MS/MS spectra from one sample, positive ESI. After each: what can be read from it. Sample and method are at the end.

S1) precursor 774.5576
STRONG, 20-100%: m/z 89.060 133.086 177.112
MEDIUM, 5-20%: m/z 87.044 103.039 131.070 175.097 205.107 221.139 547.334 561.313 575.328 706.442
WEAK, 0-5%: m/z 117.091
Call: Ion formula probably C38H80NO14+. RT 672 s.
Ranked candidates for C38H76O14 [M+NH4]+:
  CCCCCCCCCCCCCCOCCOCCOCCOCCOCCOCCOCCOCCOCCOCCOCCOCC(=O)O: 0.12
  CCCCCCCCCCCCCOCCOCCOCCOCCOCCOCCOCCOCCOCCOCCOCCOCC(=O)OC: 0.05
  CCCCCCCCCCCCCCOC(=O)COCCOCCOCCOCCOCCOCCOCCOCCOCCOCCOCCO (in silico): 0.05
  CCCCCCCCCCOCCOCCOCCOCCOCCOCCOCCOCCOCCOCCOCCOCC(=O)OC(C)(C)C: 0.04
  something else: 0.74
Assigned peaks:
  575.328 C25H51O14+
  561.313 C24H49O14+
  547.334 C24H51O13+
  221.139 C10H21O5+
  205.107 C9H17O5+
  177.112 C8H17O4+
  175.097 C8H15O4+
  133.086 C6H13O3+
  131.070 C6H11O3+
  117.091 C6H13O2+
  103.039 C4H7O3+
  89.060 C4H9O2+
  87.044 C4H7O2+

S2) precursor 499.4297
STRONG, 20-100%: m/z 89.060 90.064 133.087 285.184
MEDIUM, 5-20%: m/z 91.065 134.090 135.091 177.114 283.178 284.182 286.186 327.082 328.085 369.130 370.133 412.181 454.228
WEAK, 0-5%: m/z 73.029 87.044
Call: By mass alone: 135.091 C8H11N2+, 89.060 C4H9O2+. RT 686 s.

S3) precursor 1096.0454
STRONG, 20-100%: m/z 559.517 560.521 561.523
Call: The ion is C68H136N4NaO4+. This ion alone may not settle the call. Some main peaks are unassigned, so the spectrum may be mixed. RT 694 s.

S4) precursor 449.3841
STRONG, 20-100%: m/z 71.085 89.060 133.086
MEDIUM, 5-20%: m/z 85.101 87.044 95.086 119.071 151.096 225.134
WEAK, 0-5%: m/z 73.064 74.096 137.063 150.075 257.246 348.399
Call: Likely formula C25H52O6 ([M+H]+, ion C25H53O6+). RT 693 s.
Assigned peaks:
  151.096 C6H15O4+
  119.071 C5H11O3+
  95.086 C7H11+
  87.044 C4H7O2+
  85.101 C6H13+
  73.064 C4H9O+
  71.085 C5H11+

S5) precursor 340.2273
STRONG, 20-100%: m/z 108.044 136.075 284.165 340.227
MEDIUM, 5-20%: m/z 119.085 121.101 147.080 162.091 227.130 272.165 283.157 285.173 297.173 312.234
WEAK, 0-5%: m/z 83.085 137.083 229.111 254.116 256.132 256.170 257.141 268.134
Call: Likely formula C22H29NO2 ([M+H]+, ion C22H30NO2+). RT 691 s.
Ranked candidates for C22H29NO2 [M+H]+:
  CCOc1ccc(N=C2C=C(C(C)(C)C)C(=O)C(C(C)(C)C)=C2)cc1 (in silico): 0.17
  something else: 0.83
Assigned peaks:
  340.227 precursor
  297.173 C19H23NO2+•
  285.173 C18H23NO2+•
  284.165 C18H22NO2+ (loss of C4H8)
  283.157 C18H21NO2+•
  272.165 C17H22NO2+ (loss of C5H8)
  268.134 C17H18NO2+ (loss of C5H12)
  257.141 C16H19NO2+•
  256.170 C17H22NO+ (loss of C5H8O)
  256.132 C16H18NO2+ (loss of C6H12)
  227.130 C15H17NO+•
  162.091 C10H12NO+
  147.080 C10H11O+
  137.083 C8H11NO+•
  136.075 C8H10NO+
  121.101 C9H13+
  119.085 C9H11+
  108.044 C6H6NO+
  83.085 C6H11+

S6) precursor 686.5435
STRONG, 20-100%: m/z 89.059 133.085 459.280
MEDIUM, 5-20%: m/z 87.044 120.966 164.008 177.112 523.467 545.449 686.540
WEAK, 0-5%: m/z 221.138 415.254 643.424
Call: Likely formula C35H72O11 ([M+NH4]+, ion C35H76NO11+). A better scan would help confirm this. RT 664 s.
Ranked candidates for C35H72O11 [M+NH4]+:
  CCCCCCCCCCCCCCCOCCOCCOCCOCCOCCOCCOCCOCCOCCOCCO: 0.27
  CCCCCCCCCCCCCC(C)OCCOCCOCCOCCOCCOCCOCCOCCOCCOCCO (in silico): 0.03
  something else: 0.70
Assigned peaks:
  686.540 precursor
  459.280 C20H43O11+
  415.254 C18H39O10+
  221.138 C10H21O5+
  177.112 C8H17O4+
  133.085 C6H13O3+
  89.059 C4H9O2+
  87.044 C4H7O2+

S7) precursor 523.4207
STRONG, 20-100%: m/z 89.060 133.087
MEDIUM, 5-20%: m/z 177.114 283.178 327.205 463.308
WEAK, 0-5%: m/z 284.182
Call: Likely formula C28H58O8 ([M+H]+, ion C28H59O8+). Likely class: Organooxygen compounds. A better scan would help confirm this. RT 685 s.
Ranked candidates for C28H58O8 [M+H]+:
  CCCCCCCCCCCCCCOCCOCCOCCOCCOCCOCCOCCO: 0.43
  something else: 0.57

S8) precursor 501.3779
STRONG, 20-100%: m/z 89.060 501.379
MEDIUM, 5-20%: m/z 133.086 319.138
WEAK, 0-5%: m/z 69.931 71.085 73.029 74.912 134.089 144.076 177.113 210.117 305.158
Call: By mass alone: 144.076 C5H10N3O2+, 133.086 C6H13O3+, 89.060 C4H9O2+, 73.029 C3H5O2+, 71.085 C5H11+. RT 673 s.

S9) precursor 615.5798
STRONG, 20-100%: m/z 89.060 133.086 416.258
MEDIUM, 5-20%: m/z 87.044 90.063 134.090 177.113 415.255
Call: [M+Na]+ of C38H76N2O2; probably CCCCCCCCCCCCCCCCCC(=O)NCCNC(=O)CCCCCCCCCCCCCCCCC or a near isomer. This ion alone may not settle the call. RT 665 s.
Assigned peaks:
  87.044 C4H7O2+

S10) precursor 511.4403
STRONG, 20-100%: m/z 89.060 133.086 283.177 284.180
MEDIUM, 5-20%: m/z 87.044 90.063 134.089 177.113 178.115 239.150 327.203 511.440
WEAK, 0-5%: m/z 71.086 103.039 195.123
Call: Likely formula C27H56O7 ([M+NH4]+, ion C27H60NO7+). What was isolated is the M+1 isotope of that ion. RT 671 s.

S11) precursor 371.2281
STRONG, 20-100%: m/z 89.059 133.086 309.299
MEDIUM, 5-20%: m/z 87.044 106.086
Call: Tentatively Octaethylene glycol, OCCOCCOCCOCCOCCOCCOCCOCCO (C16H34O9, [M+H]+). Likely class: Organooxygen compounds. RT 665 s.
Ranked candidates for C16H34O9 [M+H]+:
  Octaethylene glycol, OCCOCCOCCOCCOCCOCCOCCOCCO: 0.59
  something else: 0.41
Assigned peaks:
  133.086 C6H13O3+
  89.059 C4H9O2+
  87.044 C4H7O2+

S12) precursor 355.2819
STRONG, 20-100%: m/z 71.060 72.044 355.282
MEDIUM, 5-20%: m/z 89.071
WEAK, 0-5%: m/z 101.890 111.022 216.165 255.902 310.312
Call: Ion formula probably C19H40NaO4+. This ion alone may not settle the call. RT 686 s.

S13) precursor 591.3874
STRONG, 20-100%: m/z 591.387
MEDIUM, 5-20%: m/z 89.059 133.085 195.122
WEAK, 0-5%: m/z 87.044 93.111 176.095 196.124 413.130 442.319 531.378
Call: Likely formula C29H60O9 ([M+K]+, ion C29H60KO9+). This ion alone may not settle the call. RT 669 s.
Assigned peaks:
  591.387 precursor
  442.319 C27H47KO2+•
  133.085 C6H13O3+
  89.059 C4H9O2+
  87.044 C4H7O2+

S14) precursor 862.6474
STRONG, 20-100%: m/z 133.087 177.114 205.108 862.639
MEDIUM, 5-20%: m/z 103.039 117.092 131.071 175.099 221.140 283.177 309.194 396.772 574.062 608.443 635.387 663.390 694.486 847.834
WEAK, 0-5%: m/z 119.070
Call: By mass alone: 117.092 C6H13O2+, 103.039 C4H7O3+. RT 670 s.

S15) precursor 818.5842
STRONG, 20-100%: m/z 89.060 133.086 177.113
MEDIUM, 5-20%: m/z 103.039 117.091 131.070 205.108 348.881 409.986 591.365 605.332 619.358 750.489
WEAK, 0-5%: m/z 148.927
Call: [M+NH4]+ of C40H80O15; probably CCCCCCCCCCCCCC(=O)OCCOCCOCCOCCOCCOCCOCCOCCOCCOCCOCCOCCOCCO or a near isomer. Likely class: Fatty Acyls. A better scan would help confirm this. RT 674 s.
Ranked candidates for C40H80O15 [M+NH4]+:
  CCCCCCCCCCCCCC(=O)OCCOCCOCCOCCOCCOCCOCCOCCOCCOCCOCCOCCOCCO: 0.73
  something else: 0.27
Assigned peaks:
  177.113 C8H17O4+
  133.086 C6H13O3+
  131.070 C6H11O3+
  117.091 C6H13O2+
  103.039 C4H7O3+
  89.060 C4H9O2+

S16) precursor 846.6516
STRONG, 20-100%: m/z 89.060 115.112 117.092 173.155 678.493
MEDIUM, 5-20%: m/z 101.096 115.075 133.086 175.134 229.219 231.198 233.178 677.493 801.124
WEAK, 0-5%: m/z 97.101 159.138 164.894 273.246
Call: Ion formula probably C43H92NO14+. A better scan would help confirm this. RT 685 s.

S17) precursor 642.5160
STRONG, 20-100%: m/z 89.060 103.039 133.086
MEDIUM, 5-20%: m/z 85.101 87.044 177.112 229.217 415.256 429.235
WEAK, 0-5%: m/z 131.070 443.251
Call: Likely formula C33H68O10 ([M+NH4]+, ion C33H72NO10+). RT 674 s.
Ranked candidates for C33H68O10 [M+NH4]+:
  CCCCCCCCCCCCCCCOCCOCCOCCOCCOCCOCCOCCOCCOCCO: 0.46
  CCCCCCCCCCCCCC(C)OCCOCCOCCOCCOCCOCCOCCOCCOCCO (in silico): 0.03
  something else: 0.51
Assigned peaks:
  229.217 C14H29O2+
  177.112 C8H17O4+
  133.086 C6H13O3+
  131.070 C6H11O3+
  103.039 C4H7O3+
  89.060 C4H9O2+
  87.044 C4H7O2+
  85.101 C6H13+

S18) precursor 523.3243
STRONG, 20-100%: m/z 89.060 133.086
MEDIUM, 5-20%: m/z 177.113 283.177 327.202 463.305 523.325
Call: Likely formula C27H48O8 ([M+Na]+, ion C27H48NaO8+). RT 686 s.
Ranked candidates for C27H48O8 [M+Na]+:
  2,3-diacetyloxypropyl 12-acetyloxyoctadecanoate, CCCCCCC(CCCCCCCCCCC(=O)OCC(COC(C)=O)OC(C)=O)OC(C)=O: 0.24
  1,3-diacetyloxypropan-2-yl 12-acetyloxyoctadecanoate, CCCCCCC(CCCCCCCCCCC(=O)OC(COC(C)=O)COC(C)=O)OC(C)=O: 0.07
  1,3-diacetyloxypropan-2-yl 10-acetyloxyoctadecanoate, CCCCCCCCC(CCCCCCCCC(=O)OC(COC(C)=O)COC(C)=O)OC(C)=O: 0.07
  1,3-diacetyloxypropan-2-yl 9-acetyloxyoctadecanoate, CCCCCCCCCC(CCCCCCCC(=O)OC(COC(C)=O)COC(C)=O)OC(C)=O: 0.05
  2,3-diacetyloxypropyl 3-acetyloxyoctadecanoate, CCCCCCCCCCCCCCCC(CC(=O)OCC(COC(C)=O)OC(C)=O)OC(C)=O: 0.05
  something else: 0.52
Assigned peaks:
  523.325 precursor
  463.305 C27H43O6+ (loss of H5NaO2)
  327.202 C14H31O8+

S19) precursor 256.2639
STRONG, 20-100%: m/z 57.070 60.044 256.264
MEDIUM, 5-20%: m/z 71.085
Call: [M+H]+ of C16H33NO; probably N-tetradecylacetamide, CCCCCCCCCCCCCCNC(C)=O or a near isomer. RT 686 s.
Ranked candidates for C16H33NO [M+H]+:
  N-tetradecylacetamide, CCCCCCCCCCCCCCNC(C)=O: 0.74
  something else: 0.26
Assigned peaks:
  256.264 precursor
  71.085 C5H11+
  60.044 C2H6NO+
  57.070 C4H9+

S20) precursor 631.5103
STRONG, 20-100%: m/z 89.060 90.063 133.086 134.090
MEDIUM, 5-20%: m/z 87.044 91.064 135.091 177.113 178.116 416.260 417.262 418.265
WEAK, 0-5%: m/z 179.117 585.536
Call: By mass alone: 133.086 C6H13O3+, 89.060 C4H9O2+, 87.044 C4H7O2+. RT 681 s.

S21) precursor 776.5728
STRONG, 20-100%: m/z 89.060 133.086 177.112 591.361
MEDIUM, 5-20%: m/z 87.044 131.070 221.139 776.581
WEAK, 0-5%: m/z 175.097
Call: Ion formula probably C38H82NO14+. RT 688 s.
Ranked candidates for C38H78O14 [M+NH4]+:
  CCCCCCCCCCCCOCCOCCOCCOCCOCCOCCOCCOCCOCCOCCOCCOCCOCCO: 0.42
  something else: 0.58
Assigned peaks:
  776.581 precursor
  221.139 C10H21O5+
  177.112 C8H17O4+
  175.097 C8H15O4+
  133.086 C6H13O3+
  131.070 C6H11O3+
  89.060 C4H9O2+
  87.044 C4H7O2+

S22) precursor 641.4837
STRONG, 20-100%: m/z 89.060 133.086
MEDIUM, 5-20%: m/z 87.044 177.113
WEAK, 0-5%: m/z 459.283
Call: [M+H]+ of C33H68O11; a weak lead is C13-Alcohol-10-ethoxylate, CCCCCCCCCCCCCOCCOCCOCCOCCOCCOCCOCCOCCOCCOCCO or something close to it. RT 665 s.
Ranked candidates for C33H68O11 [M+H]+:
  C13-Alcohol-10-ethoxylate, CCCCCCCCCCCCCOCCOCCOCCOCCOCCOCCOCCOCCOCCOCCO: 0.34
  CC(C)CCCCCCCCCCOCCOCCOCCOCCOCCOCCOCCOCCOCCOCCO: 0.03
  something else: 0.63
Assigned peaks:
  177.113 C8H17O4+
  133.086 C6H13O3+
  89.060 C4H9O2+
  87.044 C4H7O2+

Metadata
Sample origin: Escherichia coli
Mass spectrometer: Orbitrap ID-X
Study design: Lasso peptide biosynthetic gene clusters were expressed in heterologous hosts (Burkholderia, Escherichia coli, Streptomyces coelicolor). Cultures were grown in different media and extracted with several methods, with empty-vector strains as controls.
This injection: method: Orbitrap ID-X LC-MS/MS; extract: methanol pellet extraction; medium: M9
Data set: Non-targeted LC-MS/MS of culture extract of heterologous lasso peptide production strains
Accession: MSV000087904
